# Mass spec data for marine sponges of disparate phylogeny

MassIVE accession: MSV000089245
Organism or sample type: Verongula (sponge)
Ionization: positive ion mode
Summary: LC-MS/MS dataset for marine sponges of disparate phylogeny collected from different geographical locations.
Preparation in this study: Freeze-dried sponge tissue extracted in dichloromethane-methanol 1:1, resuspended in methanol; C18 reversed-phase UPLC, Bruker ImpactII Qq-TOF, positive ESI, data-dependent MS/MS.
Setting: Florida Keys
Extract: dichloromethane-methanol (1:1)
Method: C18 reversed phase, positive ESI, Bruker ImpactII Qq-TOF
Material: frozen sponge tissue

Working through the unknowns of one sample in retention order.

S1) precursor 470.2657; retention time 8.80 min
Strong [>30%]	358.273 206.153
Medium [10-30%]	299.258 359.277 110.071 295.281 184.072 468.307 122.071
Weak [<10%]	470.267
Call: By mass alone: 122.071 C6H8N3+, 110.071 C5H8N3+. Possible markers: 110.071 (histidine immonium). Formula: undetermined. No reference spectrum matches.

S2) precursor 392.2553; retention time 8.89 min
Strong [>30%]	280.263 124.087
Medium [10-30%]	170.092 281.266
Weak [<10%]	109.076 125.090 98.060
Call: By mass alone: 170.092 C7H12N3O2+, 124.087 C6H10N3+. Tentative formulas, best first: C21H34N3O4+ (81% of fragment height). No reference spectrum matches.

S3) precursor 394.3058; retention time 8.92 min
Strong [>30%]	280.263 [C18H34NO+] 124.087 [C6H10N3+] 394.306 [C22H40N3O3+ precursor] 170.092 [C7H12N3O2+]
Medium [10-30%]	281.267
Weak [<10%]	95.061 [C5H7N2+] 109.076 [C6H9N2+] 112.086 [C5H10N3+] 125.090 282.268
Call: Ion C22H40N3O3+, likely [M+H]+ of C22H39N3O3; structure open. A better scan would help confirm this. Confidence 0.89.
Chance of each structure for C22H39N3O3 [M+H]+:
- CCCCCCCCCCCCCCC(=O)NC(Cc1cncn1C)C(=O)O (in silico) 15%
- not listed 85%

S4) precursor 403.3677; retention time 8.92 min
Strong [>30%]	403.368 [C26H47N2O+ precursor] 131.118 [C6H15N2O+] 114.091 [C6H12NO+]
Medium [10-30%]	134.982 95.086 [C7H11+] 268.263 [C17H34NO+]
Weak [<10%]	81.070 [C6H9+] 121.102 [C9H13+] 107.085 [C8H11+] 109.101 [C8H13+]
Call: Ion formula probably C26H47N2O+. Confidence 0.71.
Chance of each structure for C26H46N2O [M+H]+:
- Cyclovirobuxine D, CNC(C)C1C(O)CC2(C)C3CCC4C(C)(C)C(NC)CCC45CC35CCC12C 22%
- not listed 78%

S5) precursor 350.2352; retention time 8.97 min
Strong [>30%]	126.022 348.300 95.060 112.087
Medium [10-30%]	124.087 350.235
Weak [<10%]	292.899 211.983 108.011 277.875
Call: Ion C17H36NO4S+, likely [M+H]+ of C17H35NO4S; structure open. Much of the strong signal is not assigned to this ion.

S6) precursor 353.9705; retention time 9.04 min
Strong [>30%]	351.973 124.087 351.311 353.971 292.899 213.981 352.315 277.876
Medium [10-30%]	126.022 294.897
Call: Likely inorganic or metal-containing ion. Confidence 0.80.

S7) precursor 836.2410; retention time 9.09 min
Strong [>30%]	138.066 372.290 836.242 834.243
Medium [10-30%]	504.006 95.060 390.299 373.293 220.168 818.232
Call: Neutral losses: H2O to 818.232. By mass alone: 138.066 C6H8N3O+, 95.060 C5H7N2+. Formula: undetermined. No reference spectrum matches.

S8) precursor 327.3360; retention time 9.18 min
Strong [>30%]	268.263 [C17H34NO+ (loss of C3H9N)]
Medium [10-30%]	327.337 [C20H43N2O+ precursor] 269.267 325.274 325.321
Call: Ion C20H43N2O+, likely [M]+ of C20H43N2O; structure open. Confidence 0.74.
Chance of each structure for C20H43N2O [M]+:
- trimethyl-[3-(tetradecanoylamino)propyl]azanium, CCCCCCCCCCCCCC(=O)NCCC[N+](C)(C)C 22%
- CCCCCCCCCCCCCNC(=O)CCC[N+](C)(C)C (in silico) 4%
- not listed 74%

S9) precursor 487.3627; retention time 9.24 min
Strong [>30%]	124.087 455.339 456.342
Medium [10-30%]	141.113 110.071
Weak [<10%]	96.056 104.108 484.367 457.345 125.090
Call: Neutral losses: CH4O to 455.339. By mass alone: 141.113 C6H13N4+, 124.087 C6H10N3+, 110.071 C5H8N3+, 104.108 C5H14NO+, 96.056 C4H6N3+. Formula: undetermined. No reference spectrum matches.

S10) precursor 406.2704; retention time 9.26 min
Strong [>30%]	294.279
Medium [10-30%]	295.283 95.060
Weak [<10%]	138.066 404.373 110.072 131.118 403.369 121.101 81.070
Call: By mass alone: 95.060 C5H7N2+. Tentative formulas, best first: C22H36N3O4+ (74% of fragment height). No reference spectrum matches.

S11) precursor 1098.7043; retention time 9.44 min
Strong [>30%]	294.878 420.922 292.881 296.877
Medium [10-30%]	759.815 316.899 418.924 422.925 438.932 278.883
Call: Formula: undetermined. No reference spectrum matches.

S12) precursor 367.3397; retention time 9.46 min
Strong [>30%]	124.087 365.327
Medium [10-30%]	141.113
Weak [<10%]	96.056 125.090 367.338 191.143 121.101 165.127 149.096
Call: By mass alone: 141.113 C6H13N4+, 124.087 C6H10N3+. Formula: undetermined. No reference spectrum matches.

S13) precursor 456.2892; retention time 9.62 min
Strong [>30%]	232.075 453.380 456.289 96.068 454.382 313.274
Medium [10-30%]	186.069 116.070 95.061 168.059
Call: By mass alone: 116.070 C5H10NO2+, 95.061 C5H7N2+. Formula: undetermined. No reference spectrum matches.

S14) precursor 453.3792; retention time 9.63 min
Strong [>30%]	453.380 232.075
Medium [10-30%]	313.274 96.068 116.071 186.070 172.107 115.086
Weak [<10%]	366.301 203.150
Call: By mass alone: 172.107 C7H14N3O2+, 116.071 C5H10NO2+, 115.086 C5H11N2O+. Formula: undetermined. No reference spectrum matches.

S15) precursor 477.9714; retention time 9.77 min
Strong [>30%]	110.071 [C5H8N3+] 475.975 95.061 [C5H7N2+]
Medium [10-30%]	477.973 [C14H18Br2N5O4+ precursor] 138.066 [C6H8N3O+] 112.087 [C5H10N3+]
Weak [<10%]	111.074 98.071 [C4H8N3+] 474.974 165.077 [C7H9N4O+]
Call: Ion formula probably C14H18Br2N5O4+. Confidence 0.56.

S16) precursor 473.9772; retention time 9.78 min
Strong [>30%]	110.071 [C5H8N3+]
Medium [10-30%]	473.977 [C15H18Br2N5O3+ precursor] 95.060 [C5H7N2+] 138.066 [C6H8N3O+]
Weak [<10%]	112.087 [C5H10N3+] 294.877 [C11H5Br2+] 360.290 98.071 [C4H8N3+] 111.074
Call: Ion C15H18Br2N5O3+, likely [M+H]+ of C15H17Br2N5O3; structure open. Confidence 0.75.

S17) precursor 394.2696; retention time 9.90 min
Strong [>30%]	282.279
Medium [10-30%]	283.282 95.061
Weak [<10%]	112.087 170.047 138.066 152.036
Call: By mass alone: 138.066 C6H8N3O+, 112.087 C5H10N3+, 95.061 C5H7N2+. Tentative formulas, best first: C21H36N3O4+ (76% of fragment height). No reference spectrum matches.

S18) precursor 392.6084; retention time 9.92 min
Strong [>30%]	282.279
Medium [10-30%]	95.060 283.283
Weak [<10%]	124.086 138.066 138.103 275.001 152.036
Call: By mass alone: 138.066 C6H8N3O+, 95.060 C5H7N2+. Formula: undetermined. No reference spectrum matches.

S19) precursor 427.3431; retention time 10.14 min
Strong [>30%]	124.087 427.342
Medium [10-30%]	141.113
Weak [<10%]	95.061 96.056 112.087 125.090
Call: Tentative formulas, best first: C26H43N4O+ (75% of fragment height). If right, neutral C26H42N4O, [M+H]+. Under C26H43N4O+: assigned ions: 141.113 C6H13N4+, 124.087 C6H10N3+, 112.087 C5H10N3+, 96.056 C4H6N3+, 95.061 C5H7N2+. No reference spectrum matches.

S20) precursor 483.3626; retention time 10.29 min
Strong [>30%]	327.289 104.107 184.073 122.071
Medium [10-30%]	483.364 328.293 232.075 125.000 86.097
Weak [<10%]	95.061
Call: Probably LPC O-16:0, C24H52NO6P, as [M+H]+. The selected precursor is its M+1 isotope peak. Confidence 0.81.

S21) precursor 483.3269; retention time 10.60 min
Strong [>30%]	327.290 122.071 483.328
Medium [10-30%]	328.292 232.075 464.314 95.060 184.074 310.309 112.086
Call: By mass alone: 122.071 C6H8N3+, 112.086 C5H10N3+, 95.060 C5H7N2+. Formula: undetermined. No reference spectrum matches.

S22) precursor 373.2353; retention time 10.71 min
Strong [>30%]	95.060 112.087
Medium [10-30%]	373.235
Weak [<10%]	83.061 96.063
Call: Ion formula C21H34NaO4+; adduct and structure open. This ion alone may not settle the call. Much of the strong signal is not assigned to this ion.

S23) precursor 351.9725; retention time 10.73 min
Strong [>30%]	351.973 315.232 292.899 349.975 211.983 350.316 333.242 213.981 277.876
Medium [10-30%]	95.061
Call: Likely inorganic or metal-containing ion. Confidence 0.80.

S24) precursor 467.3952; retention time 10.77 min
Strong [>30%]	467.395 [C26H51N4O3+ precursor]
Medium [10-30%]	116.070 [C5H10NO2+] 115.086 [C5H11N2O+] 172.108 [C7H14N3O2+]
Weak [<10%]	70.066 [C4H8N+] 380.316 [C23H42NO3+ (loss of C3H9N3)] 203.150 [C8H19N4O2+] 122.071 [C6H8N3+] 133.097 [C5H13N2O2+]
Call: Ion C26H51N4O3+, likely [M+H]+ of C26H50N4O3; structure open. Confidence 0.72.

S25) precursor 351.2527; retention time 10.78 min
Strong [>30%]	315.231 [C21H31O2+ (loss of 2 H2O)] 333.242 [C21H33O3+ (loss of H2O)] 211.983 292.899 213.981 165.128 [C11H17O+] 277.875 217.158 [C15H21O+]
Medium [10-30%]	149.096 [C10H13O+] 95.060
Call: Ion C21H35O4+, likely [M+H]+ of C21H34O4; structure open. Confidence 0.77.

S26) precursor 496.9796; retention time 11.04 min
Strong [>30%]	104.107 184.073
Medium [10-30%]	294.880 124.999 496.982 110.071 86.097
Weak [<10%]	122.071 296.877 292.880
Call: By mass alone: 122.071 C6H8N3+, 110.071 C5H8N3+, 104.107 C5H14NO+, 86.097 C5H12N+. Possible markers: 104.107 (choline). Formula: undetermined. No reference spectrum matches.

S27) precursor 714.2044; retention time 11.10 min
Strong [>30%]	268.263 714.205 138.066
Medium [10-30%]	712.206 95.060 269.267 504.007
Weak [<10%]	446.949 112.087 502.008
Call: By mass alone: 138.066 C6H8N3O+, 112.087 C5H10N3+, 95.060 C5H7N2+. Formula: undetermined. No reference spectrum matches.

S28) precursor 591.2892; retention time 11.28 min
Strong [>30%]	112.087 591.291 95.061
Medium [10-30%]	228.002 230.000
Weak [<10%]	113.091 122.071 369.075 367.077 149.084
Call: By mass alone: 122.071 C6H8N3+, 112.087 C5H10N3+, 95.061 C5H7N2+. Tentative formulas, best first: C24H44N6O9P+ (84% of fragment height). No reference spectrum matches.

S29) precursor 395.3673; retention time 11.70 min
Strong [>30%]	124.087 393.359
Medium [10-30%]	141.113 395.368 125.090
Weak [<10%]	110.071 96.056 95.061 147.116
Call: By mass alone: 141.113 C6H13N4+, 124.087 C6H10N3+, 110.071 C5H8N3+. Formula: undetermined. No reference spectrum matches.

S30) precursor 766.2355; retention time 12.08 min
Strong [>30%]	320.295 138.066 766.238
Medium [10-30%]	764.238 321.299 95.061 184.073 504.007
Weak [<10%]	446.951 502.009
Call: By mass alone: 138.066 C6H8N3O+, 95.061 C5H7N2+. Formula: undetermined. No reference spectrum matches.

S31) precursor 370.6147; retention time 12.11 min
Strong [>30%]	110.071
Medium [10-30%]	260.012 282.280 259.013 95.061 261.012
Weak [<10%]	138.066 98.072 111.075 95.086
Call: By mass alone: 138.066 C6H8N3O+, 110.071 C5H8N3+, 95.086 C7H11+, 95.061 C5H7N2+. Possible markers: 110.071 (histidine immonium). Formula: undetermined. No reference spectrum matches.

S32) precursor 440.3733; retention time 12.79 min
Strong [>30%]	440.374 [C26H50NO4+ precursor] 85.029 [C4H5O2+]
Weak [<10%]	325.329 144.101 [C7H14NO2+]
Call: Ion formula probably C26H50NO4+. Confidence 0.82.

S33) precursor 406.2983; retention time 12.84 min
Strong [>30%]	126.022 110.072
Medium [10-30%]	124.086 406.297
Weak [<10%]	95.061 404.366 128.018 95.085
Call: By mass alone: 124.086 C6H10N3+, 95.085 C7H11+, 95.061 C5H7N2+. Formula: undetermined. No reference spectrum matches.

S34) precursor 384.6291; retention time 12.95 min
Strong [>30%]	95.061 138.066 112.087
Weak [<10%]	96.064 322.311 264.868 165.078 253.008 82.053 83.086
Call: By mass alone: 138.066 C6H8N3O+, 95.061 C5H7N2+. Formula: undetermined. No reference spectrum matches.
